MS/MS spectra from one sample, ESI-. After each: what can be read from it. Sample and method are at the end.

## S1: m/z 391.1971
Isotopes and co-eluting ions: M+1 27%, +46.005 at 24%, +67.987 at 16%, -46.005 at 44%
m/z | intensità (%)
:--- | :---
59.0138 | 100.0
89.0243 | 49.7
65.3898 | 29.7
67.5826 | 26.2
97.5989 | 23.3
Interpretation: Tentative composition C18H31O9-. Another ion of the same compound would help confirm this. Elutes at 2.9 min. CE 30.
Peak assignments: 59.0138: C2H3O2- | 89.0243: C3H5O3-

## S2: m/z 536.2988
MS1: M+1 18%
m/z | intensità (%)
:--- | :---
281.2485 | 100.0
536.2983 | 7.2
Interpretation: Tentative composition C25H47NO9P-. Elutes at 2.9 min. CE 30.
Candidates for C25H48NO9P [M-H]-, with the chance of each: CCCCCCCCC=CCCCCCCCC(=O)OCC(O)COP(=O)(O)OCC(N)C(=O)OC: 0.12 | CCCCCCCCC=CCCCCCCCC(=O)OC(COC)COP(=O)(O)OCC(N)C(=O)O: 0.05 | not listed: 0.83
Peak assignments: 281.2485: C18H33O2- | 536.2983: C25H47NO9P- (precursor)

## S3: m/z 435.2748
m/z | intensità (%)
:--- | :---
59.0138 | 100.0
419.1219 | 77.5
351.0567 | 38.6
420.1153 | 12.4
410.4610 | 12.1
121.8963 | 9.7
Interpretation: Tentative composition C25H39O6-. This scan alone may not settle the call. The spectrum may be mixed. Elutes at 2.9 min. CE 30.

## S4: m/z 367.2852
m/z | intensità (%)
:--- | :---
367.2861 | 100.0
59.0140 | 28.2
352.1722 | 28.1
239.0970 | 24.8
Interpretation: Tentative composition C22H39O4-. The spectrum may be mixed. Elutes at 2.9 min. CE 30.

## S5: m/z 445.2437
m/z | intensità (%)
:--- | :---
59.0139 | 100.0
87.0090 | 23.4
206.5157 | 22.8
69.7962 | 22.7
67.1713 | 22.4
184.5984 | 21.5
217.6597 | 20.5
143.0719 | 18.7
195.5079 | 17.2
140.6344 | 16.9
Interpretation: The ion is C22H37O9-. Some main peaks are unassigned, so the spectrum may be mixed. The spectrum may be mixed. Elutes at 2.9 min. CE 30.

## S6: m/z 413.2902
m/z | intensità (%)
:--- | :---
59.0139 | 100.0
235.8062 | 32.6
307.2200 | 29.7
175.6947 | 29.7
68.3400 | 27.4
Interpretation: Tentative composition C23H41O6-. Some main peaks are unassigned, so the spectrum may be mixed. The spectrum may be mixed. Elutes at 2.9 min. CE 30.

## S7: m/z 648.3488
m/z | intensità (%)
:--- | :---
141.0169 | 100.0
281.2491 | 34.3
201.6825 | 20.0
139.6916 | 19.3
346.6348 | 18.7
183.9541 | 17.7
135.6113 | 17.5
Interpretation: The ion is C29H56NNaO11P-. Another ion of the same compound would help confirm this. Elutes at 2.9 min. CE 30.
Peak assignments: 141.0169: C4H6NaO4- | 281.2491: C18H33O2-

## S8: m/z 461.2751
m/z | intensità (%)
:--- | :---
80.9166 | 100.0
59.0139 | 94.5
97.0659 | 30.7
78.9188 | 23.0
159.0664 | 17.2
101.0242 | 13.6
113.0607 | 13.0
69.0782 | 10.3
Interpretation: Formula: undetermined. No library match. The spectrum may be mixed. Elutes at 2.9 min. CE 30.

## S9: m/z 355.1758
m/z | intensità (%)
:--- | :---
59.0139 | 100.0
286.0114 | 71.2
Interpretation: Tentative composition C18H27O7-. This scan alone may not settle the call. The spectrum may be mixed. Elutes at 2.9 min. CE 30.
Peak assignments: 59.0139: C2H3O2-

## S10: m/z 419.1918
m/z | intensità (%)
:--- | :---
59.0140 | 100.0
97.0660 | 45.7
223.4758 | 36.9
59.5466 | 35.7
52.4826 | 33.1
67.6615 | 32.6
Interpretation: Tentative composition C19H31O10-. The spectrum may be mixed. Elutes at 2.9 min. CE 30.
Peak assignments: 59.0140: C2H3O2- | 97.0660: C6H9O-

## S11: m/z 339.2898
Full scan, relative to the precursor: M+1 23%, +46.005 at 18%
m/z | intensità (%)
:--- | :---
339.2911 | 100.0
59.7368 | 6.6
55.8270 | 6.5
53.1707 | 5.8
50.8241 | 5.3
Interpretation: Tentative composition C21H39O3-. This scan alone may not settle the call. Elutes at 2.9 min. CE 30.

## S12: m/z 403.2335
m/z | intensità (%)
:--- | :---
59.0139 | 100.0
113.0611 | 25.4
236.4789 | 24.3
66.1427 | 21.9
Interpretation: The ion is C20H35O8-. The spectrum may be mixed. Elutes at 2.9 min. CE 30.
Peak assignments: 59.0139: C2H3O2- | 113.0611: C6H9O2-

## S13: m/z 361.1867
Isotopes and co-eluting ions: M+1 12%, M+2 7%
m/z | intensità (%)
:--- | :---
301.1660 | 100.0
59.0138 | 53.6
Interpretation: Tentative composition C17H29O8-. Another ion of the same compound would help confirm this. Elutes at 2.9 min. CE 30.
Peak assignments: 59.0138: C2H3O2- | 301.1660: C15H25O6- (loss of C2H4O2)

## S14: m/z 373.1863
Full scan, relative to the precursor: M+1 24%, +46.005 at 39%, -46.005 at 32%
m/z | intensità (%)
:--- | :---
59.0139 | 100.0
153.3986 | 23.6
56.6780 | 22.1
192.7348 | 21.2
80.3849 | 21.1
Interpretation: The ion is C18H29O8-. This scan alone may not settle the call. Elutes at 2.9 min. CE 30.
Peak assignments: 59.0139: C2H3O2-

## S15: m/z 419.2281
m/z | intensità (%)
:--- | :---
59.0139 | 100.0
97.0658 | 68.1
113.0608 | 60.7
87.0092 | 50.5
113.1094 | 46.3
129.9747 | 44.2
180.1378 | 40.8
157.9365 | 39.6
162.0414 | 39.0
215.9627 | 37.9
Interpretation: The ion is C20H35O9-. This scan alone may not settle the call. The spectrum may be mixed. Elutes at 2.9 min. CE 30.
Peak assignments: 59.0139: C2H3O2- | 87.0092: C3H3O3- | 97.0658: C6H9O- | 113.0608: C6H9O2-

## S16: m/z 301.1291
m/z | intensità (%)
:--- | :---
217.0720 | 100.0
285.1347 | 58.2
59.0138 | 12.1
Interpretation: Tentative composition C14H21O7-. This scan alone may not settle the call. The spectrum may be mixed. Elutes at 2.9 min. CE 30.
Peak assignments: 59.0138: C2H3O2- | 217.0720: C9H13O6- (loss of C5H8O)

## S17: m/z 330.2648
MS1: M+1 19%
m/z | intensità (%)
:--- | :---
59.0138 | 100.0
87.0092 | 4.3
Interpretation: The ion is C18H36NO4-. This scan alone may not settle the call. Elutes at 2.9 min. CE 30.
Peak assignments: 59.0138: C2H3O2- | 87.0092: C3H3O3-

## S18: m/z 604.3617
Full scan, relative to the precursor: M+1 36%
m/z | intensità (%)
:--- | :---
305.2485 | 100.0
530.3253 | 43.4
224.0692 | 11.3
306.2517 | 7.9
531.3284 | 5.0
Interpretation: Likely formula C28H52NO7P ([M+CH3COO]-, ion C30H55NO9P-). Likely class: Glycerophospholipids. Elutes at 2.9 min. CE 30.
Peak assignments: 224.0692: C7H15NO5P- | 305.2485: C20H33O2- | 530.3253: C27H49NO7P- (loss of C3H6O2)

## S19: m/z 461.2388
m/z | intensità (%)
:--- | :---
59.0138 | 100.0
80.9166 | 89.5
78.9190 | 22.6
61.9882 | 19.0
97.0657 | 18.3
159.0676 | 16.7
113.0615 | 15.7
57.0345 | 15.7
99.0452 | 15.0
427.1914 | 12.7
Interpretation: The ion is C22H37O10-. This scan alone may not settle the call. The spectrum may be mixed. Elutes at 2.9 min. CE 30.

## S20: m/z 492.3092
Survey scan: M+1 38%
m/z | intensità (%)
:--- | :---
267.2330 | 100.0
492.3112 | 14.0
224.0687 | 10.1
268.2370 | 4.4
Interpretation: Tentative composition C24H47NO7P-. This scan alone may not settle the call. Elutes at 2.9 min. CE 30.
Candidates for C24H48NO7P [M-H]-, with the chance of each: CCCCCCCC=CCCCCCCCC(=O)OCC(O)COP(=O)(O)OCCN(C)C (in silico): 0.06 | CCCCCCC1CC1CCCCCCCC(=O)OCC(O)COP(=O)(O)OCCN(C)C (in silico): 0.03 | not listed: 0.91
Peak assignments: 224.0687: C7H15NO5P- | 267.2330: C17H31O2- | 492.3112: C24H47NO7P- (precursor)

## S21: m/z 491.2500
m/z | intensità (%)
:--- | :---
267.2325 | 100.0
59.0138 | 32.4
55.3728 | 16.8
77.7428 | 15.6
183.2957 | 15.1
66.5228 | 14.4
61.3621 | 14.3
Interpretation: Tentative composition C23H39O11-. Another ion of the same compound would help confirm this. The spectrum may be mixed. Elutes at 2.9 min. CE 30.
Peak assignments: 59.0138: C2H3O2- | 267.2325: C17H31O2-

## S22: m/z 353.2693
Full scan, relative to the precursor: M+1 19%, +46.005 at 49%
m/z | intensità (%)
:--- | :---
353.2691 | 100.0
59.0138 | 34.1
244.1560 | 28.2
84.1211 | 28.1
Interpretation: Tentative composition C21H37O4-. Elutes at 2.9 min. CE 30.

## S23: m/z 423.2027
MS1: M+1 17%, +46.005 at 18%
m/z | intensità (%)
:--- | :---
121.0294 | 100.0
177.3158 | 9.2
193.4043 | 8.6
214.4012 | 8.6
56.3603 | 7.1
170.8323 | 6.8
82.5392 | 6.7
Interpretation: Tentative composition C22H31O8-. This scan alone may not settle the call. Elutes at 2.9 min. CE 30.
Peak assignments: 121.0294: C7H5O2-

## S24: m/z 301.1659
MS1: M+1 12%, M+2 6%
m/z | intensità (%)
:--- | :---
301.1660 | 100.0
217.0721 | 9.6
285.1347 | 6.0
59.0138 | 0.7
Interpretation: Tentative composition C15H25O6-. Another ion of the same compound would help confirm this. Elutes at 2.9 min. CE 30.
Peak assignments: 59.0138: C2H3O2- | 217.0721: C9H13O6- (loss of C6H12) | 285.1347: C14H21O6- (loss of CH4) | 301.1660: C15H25O6- (precursor)

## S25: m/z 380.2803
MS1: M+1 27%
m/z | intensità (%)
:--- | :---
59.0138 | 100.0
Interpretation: Tentative composition C22H38NO4-. Elutes at 2.9 min. CE 30.
Peak assignments: 59.0138: C2H3O2-

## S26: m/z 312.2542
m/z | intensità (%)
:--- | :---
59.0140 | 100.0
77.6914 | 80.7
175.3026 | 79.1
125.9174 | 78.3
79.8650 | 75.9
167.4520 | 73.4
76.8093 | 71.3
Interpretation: Tentative composition C18H34NO3-. This scan alone may not settle the call. Some main peaks are unassigned, so the spectrum may be mixed. Elutes at 2.9 min. CE 30.

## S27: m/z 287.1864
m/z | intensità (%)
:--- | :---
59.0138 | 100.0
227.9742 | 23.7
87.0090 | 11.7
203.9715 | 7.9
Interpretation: The ion is C15H27O5-. This scan alone may not settle the call. The spectrum may be mixed. Elutes at 2.9 min. CE 30.
Peak assignments: 59.0138: C2H3O2- | 87.0090: C3H3O3-

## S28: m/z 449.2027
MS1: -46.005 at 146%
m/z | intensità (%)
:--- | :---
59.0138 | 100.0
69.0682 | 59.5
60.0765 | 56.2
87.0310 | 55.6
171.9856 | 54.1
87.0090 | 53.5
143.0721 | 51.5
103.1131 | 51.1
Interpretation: Tentative composition C20H33O11-. Another ion of the same compound would help confirm this. Elutes at 2.9 min. CE 30.
Peak assignments: 59.0138: C2H3O2- | 87.0090: C3H3O3- | 103.1131: C6H15O- | 143.0721: C7H11O3-

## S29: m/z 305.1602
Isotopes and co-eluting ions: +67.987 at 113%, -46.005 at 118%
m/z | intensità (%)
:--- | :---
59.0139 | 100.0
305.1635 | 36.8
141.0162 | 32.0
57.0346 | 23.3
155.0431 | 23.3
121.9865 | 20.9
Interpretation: Tentative composition C14H25O7-. Elutes at 2.9 min. CE 30.
Peak assignments: 57.0346: C3H5O- | 59.0139: C2H3O2- | 305.1635: C14H25O7- (precursor)

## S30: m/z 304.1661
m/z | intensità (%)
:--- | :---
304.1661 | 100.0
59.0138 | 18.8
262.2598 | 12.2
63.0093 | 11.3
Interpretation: Tentative composition C16H22N3O3-. Another ion of the same compound would help confirm this. Elutes at 2.9 min. CE 30.
Peak assignments: 59.0138: C2H3O2- | 63.0093: CH3O3- | 304.1661: C16H22N3O3- (precursor)

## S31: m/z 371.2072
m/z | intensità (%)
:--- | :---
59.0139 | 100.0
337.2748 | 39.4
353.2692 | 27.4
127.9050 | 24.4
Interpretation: Tentative composition C19H31O7-. The spectrum may be mixed. Elutes at 2.9 min. CE 30.
Peak assignments: 59.0139: C2H3O2-

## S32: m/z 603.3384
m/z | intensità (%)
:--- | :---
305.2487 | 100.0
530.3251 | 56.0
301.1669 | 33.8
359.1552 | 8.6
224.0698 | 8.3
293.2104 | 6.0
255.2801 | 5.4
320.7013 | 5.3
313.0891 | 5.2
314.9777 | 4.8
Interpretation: Tentative composition C30H51O12-. This scan alone may not settle the call. Elutes at 2.9 min. CE 30.
Peak assignments: 305.2487: C20H33O2- | 359.1552: C13H27O11-

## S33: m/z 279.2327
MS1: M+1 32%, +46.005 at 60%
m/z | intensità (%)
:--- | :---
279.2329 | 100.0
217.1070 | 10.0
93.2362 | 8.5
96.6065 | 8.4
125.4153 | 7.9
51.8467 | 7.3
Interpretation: Tentative composition C18H31O2-. Another ion of the same compound would help confirm this. Elutes at 2.9 min. CE 30.

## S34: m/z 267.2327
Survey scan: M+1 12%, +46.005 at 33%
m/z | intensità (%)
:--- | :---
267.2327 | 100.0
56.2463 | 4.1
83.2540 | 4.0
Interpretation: Tentative composition C17H31O2-. This scan alone may not settle the call. Elutes at 2.9 min. CE 30.

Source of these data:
Source: Caenorhabditis elegans
Mass spectrometer: Thermo Orbitrap ID-X Tribrid
Sample metadata: material: whole worms (day 1 adults); time: day 1 adult; genotype: osm-8(dr170) ptr-23(dr180) double mutant; method: negative mode lipidomics, C18; medium: NGM plates with OP50, 51 mM NaCl; chromatography: Reversed phase; Thermo Accucore Vanquish C18+ UHPLC (100 x 2.1mm, 1.5um)
Dataset: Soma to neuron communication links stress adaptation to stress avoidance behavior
